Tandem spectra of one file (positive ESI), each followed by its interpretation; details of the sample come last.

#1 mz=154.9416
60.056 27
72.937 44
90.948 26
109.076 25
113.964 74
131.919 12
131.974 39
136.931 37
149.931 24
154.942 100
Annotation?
Reads as inorganic or metal-containing ion. (p = 0.80). Retention 21 s.

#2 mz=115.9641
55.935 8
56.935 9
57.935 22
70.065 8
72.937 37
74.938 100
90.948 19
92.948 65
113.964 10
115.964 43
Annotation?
Reads as inorganic or metal-containing ion. (p = 0.80). Retention 9 s.

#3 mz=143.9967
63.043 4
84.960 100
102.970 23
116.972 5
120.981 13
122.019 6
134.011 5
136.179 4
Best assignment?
Reads as inorganic or metal-containing ion. (p = 0.80). Retention 9 s.

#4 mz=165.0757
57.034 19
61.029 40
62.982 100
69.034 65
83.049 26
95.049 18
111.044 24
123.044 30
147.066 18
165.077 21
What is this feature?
Likely formula C6H12O5 ([M+H]+, ion C6H13O5+). (p = 0.78). Retention 21 s.
Peak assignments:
- m/z 57.034 C3H5O+
- m/z 61.029 C2H5O2+
- m/z 69.034 C4H5O+ (C2H8O4 lost)
- m/z 83.049 C5H7O+ (CH6O4 lost)
- m/z 111.044 C6H7O2+ (3 H2O lost)
- m/z 147.066 C6H11O4+ (H2O lost)
- m/z 165.077 C6H13O5+ (precursor)
Ranked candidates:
- 1,5-anhydro-glucitol, OCC1OCC(O)C(O)C1O as [M+H]+ (0.32)
- Mannitol, OCC(O)C(O)C(O)C(O)CO as [M+H-H2O]+ (0.14)
- 2,4-bis(hydroxymethyl)oxolane-3,4-diol, OCC1OCC(O)(CO)C1O as [M+H]+ (0.10)
- 2-[(1R)-1,2-dihydroxyethyl]oxolane-3,4-diol, OCC(O)C1OCC(O)C1O as [M+H]+ (0.07)
- not listed (0.37)

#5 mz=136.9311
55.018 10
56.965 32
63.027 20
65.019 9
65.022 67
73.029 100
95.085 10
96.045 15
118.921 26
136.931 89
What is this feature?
Losses from the precursor: H2O to 118.921, HPO3 to 56.965. Retention 19 s.

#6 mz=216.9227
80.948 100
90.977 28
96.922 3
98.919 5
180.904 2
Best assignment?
Likely salt cluster ion: C2O2ClF3Na3+. (p = 0.97). Retention 18 s.

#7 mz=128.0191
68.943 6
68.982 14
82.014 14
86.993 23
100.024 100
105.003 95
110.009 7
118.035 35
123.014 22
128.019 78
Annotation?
Likely magnesium adduct ion: MgC3H6NO3+. (p = 0.73). Retention 14 s.

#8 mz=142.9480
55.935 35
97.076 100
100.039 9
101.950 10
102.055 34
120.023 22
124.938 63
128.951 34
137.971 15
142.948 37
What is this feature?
Losses from the precursor: H2O to 124.938. Retention 20 s.

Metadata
Instrument: Q Exactive
Method: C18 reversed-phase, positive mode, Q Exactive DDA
Run type: blank
Study: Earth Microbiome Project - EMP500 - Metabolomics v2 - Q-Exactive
